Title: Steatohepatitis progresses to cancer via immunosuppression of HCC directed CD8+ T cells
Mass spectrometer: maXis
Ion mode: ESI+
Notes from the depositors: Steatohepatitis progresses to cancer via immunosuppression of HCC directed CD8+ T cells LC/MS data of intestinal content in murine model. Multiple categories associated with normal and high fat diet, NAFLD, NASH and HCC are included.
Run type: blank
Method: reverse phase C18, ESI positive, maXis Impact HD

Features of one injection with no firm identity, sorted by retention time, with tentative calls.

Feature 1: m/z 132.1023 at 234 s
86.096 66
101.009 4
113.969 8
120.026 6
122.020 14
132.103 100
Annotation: C6H14NO2+; most likely C6H13NO2 as [M+H]+. No structure assigned. Likely class: Carboxylic acids and derivatives. Estimated probability 0.84.
Peaks: 132.103 C6H14NO2+ (precursor) | 86.096 C5H12N+
Chance of each structure for C6H13NO2 [M+H]+: 0.13 Isoleucine, CCC(C)C(N)C(=O)O | 0.05 Leucine, CC(C)CC(N)C(=O)O | 0.82 none of these

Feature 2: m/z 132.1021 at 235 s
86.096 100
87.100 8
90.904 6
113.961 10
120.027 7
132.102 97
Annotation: [M+H]+ of C6H13NO2; a weak lead is Leucine, CC(C)CC(N)C(=O)O or something close to it. Likely class: Carboxylic acids and derivatives. Estimated probability 0.61.
Peaks: 132.102 C6H14NO2+ (precursor) | 86.096 C5H12N+
Chance of each structure for C6H13NO2 [M+H]+: 0.61 Leucine, CC(C)CC(N)C(=O)O | 0.07 Isoleucine, CCC(C)C(N)C(=O)O | 0.32 none of these

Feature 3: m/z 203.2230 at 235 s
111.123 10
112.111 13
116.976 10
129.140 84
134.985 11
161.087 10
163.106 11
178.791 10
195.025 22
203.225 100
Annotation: Best ion formula, uncertain: C10H27N4+.

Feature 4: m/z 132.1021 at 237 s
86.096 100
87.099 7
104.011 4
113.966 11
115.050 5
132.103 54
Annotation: [M+H]+ of C6H13NO2; a weak lead is Leucine, CC(C)CC(N)C(=O)O or something close to it. Likely class: Carboxylic acids and derivatives. Estimated probability 0.61.
Peaks: 132.103 C6H14NO2+ (precursor) | 86.096 C5H12N+
Chance of each structure for C6H13NO2 [M+H]+: 0.61 Leucine, CC(C)CC(N)C(=O)O | 0.07 Isoleucine, CCC(C)C(N)C(=O)O | 0.32 none of these

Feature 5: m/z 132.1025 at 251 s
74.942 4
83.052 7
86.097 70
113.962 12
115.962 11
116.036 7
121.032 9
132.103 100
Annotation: C6H14NO2+; most likely C6H13NO2 as [M+H]+. No structure assigned. Likely class: Carboxylic acids and derivatives. A better scan would help confirm this. Estimated probability 0.87.
Peaks: 132.103 C6H14NO2+ (precursor) | 86.097 C5H12N+
Chance of each structure for C6H13NO2 [M+H]+: 0.23 Leucine, CC(C)CC(N)C(=O)O | 0.77 none of these

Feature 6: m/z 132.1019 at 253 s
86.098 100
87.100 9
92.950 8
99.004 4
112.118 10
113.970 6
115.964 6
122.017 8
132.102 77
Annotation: [M+H]+ of C6H13NO2; a weak lead is Leucine, CC(C)CC(N)C(=O)O or something close to it. Likely class: Carboxylic acids and derivatives. A better scan would help confirm this. Estimated probability 0.54.
Peaks: 132.102 C6H14NO2+ (precursor) | 86.098 C5H12N+
Chance of each structure for C6H13NO2 [M+H]+: 0.54 Leucine, CC(C)CC(N)C(=O)O | 0.06 Isoleucine, CCC(C)C(N)C(=O)O | 0.40 none of these

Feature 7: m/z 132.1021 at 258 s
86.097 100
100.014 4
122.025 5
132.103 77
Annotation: C6H14NO2+; most likely C6H13NO2 as [M+H]+. No structure assigned. Likely class: Carboxylic acids and derivatives. Estimated probability 0.87.
Peaks: 132.103 C6H14NO2+ (precursor) | 86.097 C5H12N+
Chance of each structure for C6H13NO2 [M+H]+: 0.26 Isoleucine, CCC(C)C(N)C(=O)O | 0.06 Leucine, CC(C)CC(N)C(=O)O | 0.68 none of these

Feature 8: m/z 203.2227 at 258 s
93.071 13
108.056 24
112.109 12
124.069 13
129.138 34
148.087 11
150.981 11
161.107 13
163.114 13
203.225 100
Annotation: [M+H]+ of C10H26N4; a weak lead is Spermine, NCCCNCCCCNCCCN or something close to it.

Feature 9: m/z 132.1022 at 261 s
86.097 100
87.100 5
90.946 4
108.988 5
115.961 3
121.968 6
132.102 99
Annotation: [M+H]+ of C6H13NO2; a weak lead is Leucine, CC(C)CC(N)C(=O)O or something close to it. Likely class: Carboxylic acids and derivatives. Estimated probability 0.63.
Peaks: 132.102 C6H14NO2+ (precursor) | 86.097 C5H12N+
Chance of each structure for C6H13NO2 [M+H]+: 0.63 Leucine, CC(C)CC(N)C(=O)O | 0.06 Isoleucine, CCC(C)C(N)C(=O)O | 0.31 none of these

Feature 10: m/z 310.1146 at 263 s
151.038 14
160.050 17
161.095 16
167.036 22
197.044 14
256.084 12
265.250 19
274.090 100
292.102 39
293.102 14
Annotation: C11H20NO9+; most likely C11H19NO9 as [M+H]+. No structure assigned. Estimated probability 0.90.
Peaks: 292.102 C11H18NO8+ | 274.090 C11H16NO7+ | 256.084 C11H14NO6+ | 197.044 C9H9O5+ | 151.038 C8H7O3+
Chance of each structure for C11H19NO9 [M+H]+: 0.24 N-acetylneuraminate, CC(=O)NC1C(O)CC(O)(C(=O)O)OC1C(O)C(O)CO | 0.13 CC(=O)NC1C(O)CC2(OC1C(O)C(O)CO)OC2(O)O | 0.11 CC(=O)NC(C(O)C(O)CO)C1OC(O)(C(=O)O)CC1O | 0.04 CC(=O)NC1C(O)CC(O)(C(=O)O)OC(C(O)CO)C1O | 0.48 none of these

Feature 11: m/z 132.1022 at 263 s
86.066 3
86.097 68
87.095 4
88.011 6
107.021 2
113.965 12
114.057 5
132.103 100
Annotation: C6H14NO2+; most likely C6H13NO2 as [M+H]+. No structure assigned. Likely class: Carboxylic acids and derivatives. A better scan would help confirm this. Estimated probability 0.90.
Peaks: 132.103 C6H14NO2+ (precursor) | 86.097 C5H12N+
Chance of each structure for C6H13NO2 [M+H]+: 0.27 Isoleucine, CCC(C)C(N)C(=O)O | 0.04 Leucine, CC(C)CC(N)C(=O)O | 0.69 none of these

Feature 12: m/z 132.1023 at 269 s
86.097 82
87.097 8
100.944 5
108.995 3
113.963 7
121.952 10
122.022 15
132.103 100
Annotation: [M+H]+ of C6H13NO2; a weak lead is Leucine, CC(C)CC(N)C(=O)O or something close to it. Likely class: Carboxylic acids and derivatives. A better scan would help confirm this. Estimated probability 0.56.
Peaks: 132.103 C6H14NO2+ (precursor) | 86.097 C5H12N+
Chance of each structure for C6H13NO2 [M+H]+: 0.56 Leucine, CC(C)CC(N)C(=O)O | 0.06 Isoleucine, CCC(C)C(N)C(=O)O | 0.38 none of these

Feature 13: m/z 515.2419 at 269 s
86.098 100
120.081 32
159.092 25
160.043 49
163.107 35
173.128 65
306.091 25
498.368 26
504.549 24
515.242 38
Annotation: Low-mass fragments fit 120.081 C8H10N+, 86.098 C5H12N+. Often a marker: 120.081 (phenylalanine immonium), 86.098 (leucine or isoleucine immonium); isomers are possible. No confident formula. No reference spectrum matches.

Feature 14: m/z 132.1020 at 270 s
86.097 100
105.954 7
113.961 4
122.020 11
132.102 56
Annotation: [M+H]+ of C6H13NO2; a weak lead is Leucine, CC(C)CC(N)C(=O)O or something close to it. Likely class: Carboxylic acids and derivatives. Estimated probability 0.60.
Peaks: 132.102 C6H14NO2+ (precursor) | 86.097 C5H12N+
Chance of each structure for C6H13NO2 [M+H]+: 0.60 Leucine, CC(C)CC(N)C(=O)O | 0.06 Isoleucine, CCC(C)C(N)C(=O)O | 0.34 none of these

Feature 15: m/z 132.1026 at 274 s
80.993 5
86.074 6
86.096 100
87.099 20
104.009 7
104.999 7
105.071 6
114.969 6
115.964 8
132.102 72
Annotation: C6H14NO2+; most likely C6H13NO2 as [M+H]+. No structure assigned. A better scan would help confirm this. Estimated probability 0.85.
Peaks: 132.102 C6H14NO2+ (precursor) | 86.096 C5H12N+
Chance of each structure for C6H13NO2 [M+H]+: 0.23 Isoleucine, CCC(C)C(N)C(=O)O | 0.05 Leucine, CC(C)CC(N)C(=O)O | 0.72 none of these

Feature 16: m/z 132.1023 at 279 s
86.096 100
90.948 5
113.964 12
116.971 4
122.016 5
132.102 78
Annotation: [M+H]+ of C6H13NO2; a weak lead is Leucine, CC(C)CC(N)C(=O)O or something close to it. Likely class: Carboxylic acids and derivatives. Estimated probability 0.60.
Peaks: 132.102 C6H14NO2+ (precursor) | 86.096 C5H12N+
Chance of each structure for C6H13NO2 [M+H]+: 0.60 Leucine, CC(C)CC(N)C(=O)O | 0.06 Isoleucine, CCC(C)C(N)C(=O)O | 0.34 none of these

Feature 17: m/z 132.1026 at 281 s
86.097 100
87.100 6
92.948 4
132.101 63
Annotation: C6H14NO2+; most likely C6H13NO2 as [M+H]+. No structure assigned. Likely class: Carboxylic acids and derivatives. Estimated probability 0.90.
Peaks: 132.101 C6H14NO2+ (precursor) | 86.097 C5H12N+
Chance of each structure for C6H13NO2 [M+H]+: 0.26 Isoleucine, CCC(C)C(N)C(=O)O | 0.06 Leucine, CC(C)CC(N)C(=O)O | 0.68 none of these

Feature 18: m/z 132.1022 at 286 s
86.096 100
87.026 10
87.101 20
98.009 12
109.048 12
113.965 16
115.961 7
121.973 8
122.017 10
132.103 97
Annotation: [M+H]+ of C6H13NO2; a weak lead is Leucine, CC(C)CC(N)C(=O)O or something close to it. Likely class: Carboxylic acids and derivatives. A better scan would help confirm this. Estimated probability 0.56.
Peaks: 132.103 C6H14NO2+ (precursor) | 86.096 C5H12N+
Chance of each structure for C6H13NO2 [M+H]+: 0.56 Leucine, CC(C)CC(N)C(=O)O | 0.06 Isoleucine, CCC(C)C(N)C(=O)O | 0.38 none of these

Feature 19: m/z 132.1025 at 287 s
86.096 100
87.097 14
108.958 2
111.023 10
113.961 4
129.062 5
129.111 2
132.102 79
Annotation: [M+H]+ of C6H13NO2; a weak lead is Leucine, CC(C)CC(N)C(=O)O or something close to it. Likely class: Carboxylic acids and derivatives. A better scan would help confirm this. Estimated probability 0.57.
Peaks: 132.102 C6H14NO2+ (precursor) | 86.096 C5H12N+
Chance of each structure for C6H13NO2 [M+H]+: 0.57 Leucine, CC(C)CC(N)C(=O)O | 0.06 Isoleucine, CCC(C)C(N)C(=O)O | 0.37 none of these

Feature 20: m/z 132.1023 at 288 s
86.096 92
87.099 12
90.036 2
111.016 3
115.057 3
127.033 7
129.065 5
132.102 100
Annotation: [M+H]+ of C6H13NO2; a weak lead is Leucine, CC(C)CC(N)C(=O)O or something close to it. Likely class: Carboxylic acids and derivatives. A better scan would help confirm this. Estimated probability 0.57.
Peaks: 132.102 C6H14NO2+ (precursor) | 86.096 C5H12N+
Chance of each structure for C6H13NO2 [M+H]+: 0.57 Leucine, CC(C)CC(N)C(=O)O | 0.06 Isoleucine, CCC(C)C(N)C(=O)O | 0.37 none of these

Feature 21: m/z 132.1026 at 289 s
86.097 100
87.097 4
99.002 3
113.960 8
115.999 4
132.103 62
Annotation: [M+H]+ of C6H13NO2; a weak lead is Leucine, CC(C)CC(N)C(=O)O or something close to it. Likely class: Carboxylic acids and derivatives. Estimated probability 0.61.
Peaks: 132.103 C6H14NO2+ (precursor) | 86.097 C5H12N+
Chance of each structure for C6H13NO2 [M+H]+: 0.61 Leucine, CC(C)CC(N)C(=O)O | 0.07 Isoleucine, CCC(C)C(N)C(=O)O | 0.32 none of these

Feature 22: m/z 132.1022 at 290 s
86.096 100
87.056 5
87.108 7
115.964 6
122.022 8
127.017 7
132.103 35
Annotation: C6H14NO2+; most likely C6H13NO2 as [M+H]+. No structure assigned. A better scan would help confirm this. Estimated probability 0.88.
Peaks: 132.103 C6H14NO2+ (precursor) | 86.096 C5H12N+
Chance of each structure for C6H13NO2 [M+H]+: 0.23 Isoleucine, CCC(C)C(N)C(=O)O | 0.05 Leucine, CC(C)CC(N)C(=O)O | 0.72 none of these

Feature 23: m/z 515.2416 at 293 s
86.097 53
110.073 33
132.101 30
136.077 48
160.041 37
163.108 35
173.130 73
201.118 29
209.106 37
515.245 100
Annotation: Low-mass fragments fit 86.097 C5H12N+. Often a marker: 86.097 (leucine or isoleucine immonium); isomers are possible. No confident formula. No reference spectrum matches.

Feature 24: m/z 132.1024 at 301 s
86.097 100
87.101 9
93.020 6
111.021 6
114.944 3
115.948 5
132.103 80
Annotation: [M+H]+ of C6H13NO2; a weak lead is Leucine, CC(C)CC(N)C(=O)O or something close to it. Likely class: Carboxylic acids and derivatives. Estimated probability 0.64.
Peaks: 132.103 C6H14NO2+ (precursor) | 86.097 C5H12N+
Chance of each structure for C6H13NO2 [M+H]+: 0.64 Leucine, CC(C)CC(N)C(=O)O | 0.06 Isoleucine, CCC(C)C(N)C(=O)O | 0.30 none of these

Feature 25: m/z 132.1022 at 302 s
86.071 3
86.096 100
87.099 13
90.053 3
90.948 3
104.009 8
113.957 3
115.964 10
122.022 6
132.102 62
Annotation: [M+H]+ of C6H13NO2; a weak lead is Leucine, CC(C)CC(N)C(=O)O or something close to it. Likely class: Carboxylic acids and derivatives. A better scan would help confirm this. Estimated probability 0.59.
Peaks: 132.102 C6H14NO2+ (precursor) | 86.096 C5H12N+
Chance of each structure for C6H13NO2 [M+H]+: 0.59 Leucine, CC(C)CC(N)C(=O)O | 0.05 Isoleucine, CCC(C)C(N)C(=O)O | 0.36 none of these

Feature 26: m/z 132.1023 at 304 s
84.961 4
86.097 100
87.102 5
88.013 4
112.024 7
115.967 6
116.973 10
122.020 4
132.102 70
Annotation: C6H14NO2+; most likely C6H13NO2 as [M+H]+. No structure assigned. Likely class: Carboxylic acids and derivatives. A better scan would help confirm this. Estimated probability 0.92.
Peaks: 132.102 C6H14NO2+ (precursor) | 86.097 C5H12N+
Chance of each structure for C6H13NO2 [M+H]+: 0.41 Leucine, CC(C)CC(N)C(=O)O | 0.08 Isoleucine, CCC(C)C(N)C(=O)O | 0.51 none of these

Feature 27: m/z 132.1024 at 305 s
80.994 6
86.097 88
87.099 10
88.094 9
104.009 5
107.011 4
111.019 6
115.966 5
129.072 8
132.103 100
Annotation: [M+H]+ of C6H13NO2; a weak lead is Leucine, CC(C)CC(N)C(=O)O or something close to it. Likely class: Carboxylic acids and derivatives. A better scan would help confirm this. Estimated probability 0.57.
Peaks: 132.103 C6H14NO2+ (precursor) | 86.097 C5H12N+
Chance of each structure for C6H13NO2 [M+H]+: 0.57 Leucine, CC(C)CC(N)C(=O)O | 0.06 Isoleucine, CCC(C)C(N)C(=O)O | 0.37 none of these

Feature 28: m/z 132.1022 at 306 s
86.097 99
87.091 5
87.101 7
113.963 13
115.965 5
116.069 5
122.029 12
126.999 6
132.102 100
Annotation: [M+H]+ of C6H13NO2; a weak lead is Leucine, CC(C)CC(N)C(=O)O or something close to it. Likely class: Carboxylic acids and derivatives. Estimated probability 0.60.
Peaks: 132.102 C6H14NO2+ (precursor) | 116.069 C5H10NO2+ | 86.097 C5H12N+
Chance of each structure for C6H13NO2 [M+H]+: 0.60 Leucine, CC(C)CC(N)C(=O)O | 0.07 Isoleucine, CCC(C)C(N)C(=O)O | 0.33 none of these

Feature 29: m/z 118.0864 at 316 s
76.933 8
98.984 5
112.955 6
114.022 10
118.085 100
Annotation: Best ion formula, uncertain: C5H12NO2+.

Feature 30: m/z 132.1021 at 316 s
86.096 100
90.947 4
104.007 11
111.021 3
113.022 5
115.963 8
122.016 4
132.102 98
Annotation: C6H14NO2+; most likely C6H13NO2 as [M+H]+. No structure assigned. Likely class: Carboxylic acids and derivatives. A better scan would help confirm this. Estimated probability 0.92.
Peaks: 132.102 C6H14NO2+ (precursor) | 86.096 C5H12N+
Chance of each structure for C6H13NO2 [M+H]+: 0.12 Leucine, CC(C)CC(N)C(=O)O | 0.06 Isoleucine, CCC(C)C(N)C(=O)O | 0.82 none of these

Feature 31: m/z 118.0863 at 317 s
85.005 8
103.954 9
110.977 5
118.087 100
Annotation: Best ion formula, uncertain: C5H12NO2+.

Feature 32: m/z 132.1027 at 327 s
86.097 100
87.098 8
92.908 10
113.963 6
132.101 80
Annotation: [M+H]+ of C6H13NO2; a weak lead is Leucine, CC(C)CC(N)C(=O)O or something close to it. Likely class: Carboxylic acids and derivatives. Estimated probability 0.61.
Peaks: 132.101 C6H14NO2+ (precursor) | 86.097 C5H12N+
Chance of each structure for C6H13NO2 [M+H]+: 0.61 Leucine, CC(C)CC(N)C(=O)O | 0.07 Isoleucine, CCC(C)C(N)C(=O)O | 0.32 none of these

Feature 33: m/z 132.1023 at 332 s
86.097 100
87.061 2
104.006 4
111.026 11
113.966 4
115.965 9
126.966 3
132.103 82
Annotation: [M+H]+ of C6H13NO2; a weak lead is Leucine, CC(C)CC(N)C(=O)O or something close to it. Likely class: Carboxylic acids and derivatives. A better scan would help confirm this. Estimated probability 0.56.
Peaks: 132.103 C6H14NO2+ (precursor) | 86.097 C5H12N+
Chance of each structure for C6H13NO2 [M+H]+: 0.56 Leucine, CC(C)CC(N)C(=O)O | 0.06 Isoleucine, CCC(C)C(N)C(=O)O | 0.38 none of these

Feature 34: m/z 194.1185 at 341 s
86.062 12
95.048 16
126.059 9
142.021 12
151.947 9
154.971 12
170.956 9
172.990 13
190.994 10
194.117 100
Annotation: Best ion formula, uncertain: C11H16NO2+. A better scan would help confirm this.
